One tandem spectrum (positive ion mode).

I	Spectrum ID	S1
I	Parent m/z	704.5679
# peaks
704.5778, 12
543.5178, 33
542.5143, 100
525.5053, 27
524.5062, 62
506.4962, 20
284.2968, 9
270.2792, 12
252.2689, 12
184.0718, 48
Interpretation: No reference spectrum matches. Formula: undetermined. Losses from the precursor: C6H10O5 to 542.5143, C6H12O6 to 524.5062. tR 684 s.

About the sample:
Source: Mus musculus
Instrument: Bruker impact HD (Q-TOF)
Preparation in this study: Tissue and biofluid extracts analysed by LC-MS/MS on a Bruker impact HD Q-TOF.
Treatment: saline (vehicle control)
Material: feces
Time: embryonic day 17.5
Project: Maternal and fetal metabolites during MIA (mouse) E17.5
Tags: Microbiome, pregnancy, fetomaternal
Repository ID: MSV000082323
